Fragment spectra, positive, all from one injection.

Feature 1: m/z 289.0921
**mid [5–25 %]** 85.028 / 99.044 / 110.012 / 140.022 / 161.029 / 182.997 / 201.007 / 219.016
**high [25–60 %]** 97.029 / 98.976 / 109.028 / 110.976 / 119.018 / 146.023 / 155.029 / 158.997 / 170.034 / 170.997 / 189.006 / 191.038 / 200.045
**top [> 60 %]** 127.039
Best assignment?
Ion formula C12H17O8+; adduct and structure open. Some main peaks are unassigned, so the spectrum may be mixed. Eluted at 0.3 min.

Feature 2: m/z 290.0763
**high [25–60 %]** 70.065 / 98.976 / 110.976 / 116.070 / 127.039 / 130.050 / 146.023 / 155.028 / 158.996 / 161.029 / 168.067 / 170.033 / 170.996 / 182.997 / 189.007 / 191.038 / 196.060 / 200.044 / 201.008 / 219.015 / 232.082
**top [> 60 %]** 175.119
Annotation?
Small ions: 130.050 C5H8NO3+, 127.039 C6H7O3+, 116.070 C5H10NO2+, 70.065 C4H8N+. Eluted at 0.3 min.

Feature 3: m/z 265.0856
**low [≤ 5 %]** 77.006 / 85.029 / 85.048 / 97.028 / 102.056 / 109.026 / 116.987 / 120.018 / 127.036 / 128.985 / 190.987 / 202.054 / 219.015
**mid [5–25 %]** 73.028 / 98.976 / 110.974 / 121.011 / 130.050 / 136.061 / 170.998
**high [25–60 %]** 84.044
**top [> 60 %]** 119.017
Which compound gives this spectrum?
Tentatively Glutamyl-S-methylcysteine, CSCC(NC(=O)CCC(N)C(=O)O)C(=O)O (C9H16N2O5S, [M+H]+). Class: Carboxylic acids and derivatives. Estimated probability 0.69. Eluted at 0.4 min.
Candidates for C9H16N2O5S [M+H]+, with the chance of each: Glutamyl-S-methylcysteine, CSCC(NC(=O)CCC(N)C(=O)O)C(=O)O (0.69) | something else (0.31)

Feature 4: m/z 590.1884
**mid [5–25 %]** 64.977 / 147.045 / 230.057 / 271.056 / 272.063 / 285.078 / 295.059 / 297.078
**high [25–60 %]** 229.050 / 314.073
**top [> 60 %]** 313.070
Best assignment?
Unassigned. Eluted at 3.1 min.

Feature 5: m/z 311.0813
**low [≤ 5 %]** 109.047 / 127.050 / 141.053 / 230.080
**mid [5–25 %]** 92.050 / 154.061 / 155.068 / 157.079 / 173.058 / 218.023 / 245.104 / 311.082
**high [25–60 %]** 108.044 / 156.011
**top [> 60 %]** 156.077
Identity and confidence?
[M+H]+ of C12H14N4O4S, probably Sulfadimethoxine, COc1cc(NS(=O)(=O)c2ccc(N)cc2)nc(OC)n1. Class: Benzene and substituted derivatives. Estimated probability 0.79. Eluted at 4.5 min.
Candidates for C12H14N4O4S [M+H]+, with the chance of each: Sulfadimethoxine, COc1cc(NS(=O)(=O)c2ccc(N)cc2)nc(OC)n1 (0.79) | sulphamoprine, COc1cc(OC)nc(NS(=O)(=O)c2ccc(N)cc2)n1 (0.09) | Sulfadoxine, COc1ncnc(NS(=O)(=O)c2ccc(N)cc2)c1OC (0.05) | something else (0.07)

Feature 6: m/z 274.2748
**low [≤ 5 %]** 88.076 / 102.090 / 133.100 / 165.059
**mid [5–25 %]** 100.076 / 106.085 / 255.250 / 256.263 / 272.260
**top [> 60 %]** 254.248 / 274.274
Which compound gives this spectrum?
Ion formula C16H36NO2+; adduct and structure open. Eluted at 5.9 min.

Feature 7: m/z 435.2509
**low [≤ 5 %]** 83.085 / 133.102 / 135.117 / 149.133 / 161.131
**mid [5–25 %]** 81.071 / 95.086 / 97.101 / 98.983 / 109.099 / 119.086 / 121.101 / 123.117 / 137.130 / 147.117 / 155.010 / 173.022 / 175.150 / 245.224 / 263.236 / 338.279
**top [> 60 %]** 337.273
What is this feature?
Tentatively the lipid LPA 18:2 (C21H39O7P, [M+H]+). Estimated probability 0.58. Eluted at 7.1 min.

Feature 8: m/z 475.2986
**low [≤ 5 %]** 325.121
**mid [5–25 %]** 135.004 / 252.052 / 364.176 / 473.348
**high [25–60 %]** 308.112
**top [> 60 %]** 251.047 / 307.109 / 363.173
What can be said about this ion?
C28H44O4P+; most likely C28H43O4P as [M+H]+. No structure assigned. Class: Organic phosphoric acids and derivatives. Estimated probability 0.89. Eluted at 8.4 min.
Candidates for C28H43O4P [M+H]+, with the chance of each: bis(2,4-ditert-butylphenyl) hydrogen phosphate, CC(C)(C)c1ccc(OP(=O)(O)Oc2ccc(C(C)(C)C)cc2C(C)(C)C)c(C(C)(C)C)c1 (0.30) | bis(2,6-ditert-butylphenyl) hydrogen phosphate, CC(C)(C)c1cccc(C(C)(C)C)c1OP(=O)(O)Oc1c(C(C)(C)C)cccc1C(C)(C)C (0.07) | CC(C)(C)CC(C)(C)c1ccc(OP(=O)(O)Oc2ccc(C(C)(C)CC(C)(C)C)cc2)cc1 (0.04) | bis(3,5-ditert-butylphenyl) hydrogen phosphate, CC(C)(C)c1cc(OP(=O)(O)Oc2cc(C(C)(C)C)cc(C(C)(C)C)c2)cc(C(C)(C)C)c1 (0.03) | something else (0.56)

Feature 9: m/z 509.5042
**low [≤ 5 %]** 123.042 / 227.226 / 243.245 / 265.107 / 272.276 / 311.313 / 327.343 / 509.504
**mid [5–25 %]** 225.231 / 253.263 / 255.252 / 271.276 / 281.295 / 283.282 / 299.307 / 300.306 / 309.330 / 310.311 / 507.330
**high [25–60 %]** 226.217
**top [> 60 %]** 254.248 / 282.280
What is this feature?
[M+H]+ of C32H64N2O2; a weak lead is N-[2-(tetradecanoylamino)ethyl]hexadecanamide, CCCCCCCCCCCCCCCC(=O)NCCNC(=O)CCCCCCCCCCCCC or something close to it. Class: Fatty Acyls. Estimated probability 0.50. Eluted at 11.2 min.
Candidates for C32H64N2O2 [M+H]+, with the chance of each: N-[2-(tetradecanoylamino)ethyl]hexadecanamide, CCCCCCCCCCCCCCCC(=O)NCCNC(=O)CCCCCCCCCCCCC (0.50) | something else (0.50)

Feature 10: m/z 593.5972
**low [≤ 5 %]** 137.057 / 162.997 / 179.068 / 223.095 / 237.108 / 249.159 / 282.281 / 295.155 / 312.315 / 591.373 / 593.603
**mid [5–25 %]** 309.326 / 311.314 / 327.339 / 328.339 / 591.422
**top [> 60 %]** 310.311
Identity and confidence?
Tentative composition C38H77N2O2+. The call may need more than this one scan. Estimated probability 0.68. Eluted at 11.7 min.
Candidates for C38H76N2O2 [M+H]+, with the chance of each: CCCCCCCCCCCCCCCCCC(=O)NCCNC(=O)CCCCCCCCCCCCCCCCC (0.41) | something else (0.59)

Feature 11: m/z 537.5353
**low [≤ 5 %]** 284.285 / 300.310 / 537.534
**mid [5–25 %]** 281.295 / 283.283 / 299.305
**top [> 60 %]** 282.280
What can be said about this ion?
[M+H]+ of C34H68N2O2; a weak lead is N-[2-(hexadecanoylamino)ethyl]hexadecanamide, CCCCCCCCCCCCCCCC(=O)NCCNC(=O)CCCCCCCCCCCCCCC or something close to it. Class: Fatty Acyls. Estimated probability 0.68. Eluted at 12.0 min.
Candidates for C34H68N2O2 [M+H]+, with the chance of each: N-[2-(hexadecanoylamino)ethyl]hexadecanamide, CCCCCCCCCCCCCCCC(=O)NCCNC(=O)CCCCCCCCCCCCCCC (0.68) | something else (0.32)

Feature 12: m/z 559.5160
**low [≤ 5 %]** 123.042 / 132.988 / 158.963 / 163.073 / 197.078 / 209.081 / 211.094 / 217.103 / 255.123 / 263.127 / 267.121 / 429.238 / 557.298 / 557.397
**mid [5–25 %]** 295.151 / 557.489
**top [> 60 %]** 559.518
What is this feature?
Tentative composition C34H68N2NaO2+. This ion alone may not settle the call. Eluted at 12.2 min.

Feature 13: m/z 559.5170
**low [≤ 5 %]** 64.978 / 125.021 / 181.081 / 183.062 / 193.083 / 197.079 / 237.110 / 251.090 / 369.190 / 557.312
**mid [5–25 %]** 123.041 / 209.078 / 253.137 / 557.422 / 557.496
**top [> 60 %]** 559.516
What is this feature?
Ion formula C34H68N2NaO2+; adduct and structure open. This ion alone may not settle the call. Eluted at 12.3 min.

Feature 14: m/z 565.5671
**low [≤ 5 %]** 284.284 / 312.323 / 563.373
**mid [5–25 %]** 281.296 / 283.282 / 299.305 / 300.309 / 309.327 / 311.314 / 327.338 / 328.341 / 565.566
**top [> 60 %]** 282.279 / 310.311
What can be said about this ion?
[M+H]+ of C36H72N2O2; a weak lead is N-[2-(hexadecanoylamino)ethyl]octadecanamide, CCCCCCCCCCCCCCCCCC(=O)NCCNC(=O)CCCCCCCCCCCCCCC or something close to it. Class: Fatty Acyls. Estimated probability 0.52. Eluted at 13.0 min.
Candidates for C36H72N2O2 [M+H]+, with the chance of each: N-[2-(hexadecanoylamino)ethyl]octadecanamide, CCCCCCCCCCCCCCCCCC(=O)NCCNC(=O)CCCCCCCCCCCCCCC (0.43) | something else (0.57)

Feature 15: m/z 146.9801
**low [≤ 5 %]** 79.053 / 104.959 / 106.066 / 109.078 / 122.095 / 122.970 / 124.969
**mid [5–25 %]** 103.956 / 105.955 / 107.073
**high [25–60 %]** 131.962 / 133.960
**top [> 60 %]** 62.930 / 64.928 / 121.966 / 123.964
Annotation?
Reads as inorganic or metal-containing ion. Estimated probability 0.80. Eluted at 13.1 min.

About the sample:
Source given for the study: food metagenome
Mass spectrometer: maXis
Study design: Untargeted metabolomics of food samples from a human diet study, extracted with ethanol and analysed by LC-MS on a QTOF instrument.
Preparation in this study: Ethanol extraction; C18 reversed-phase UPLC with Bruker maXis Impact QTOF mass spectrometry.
Sample: method: C18 RP-UPLC, Bruker maXis Impact QTOF; extract: ethanol; material: food
Study: ONR - Human Diet - QTOF
Accession: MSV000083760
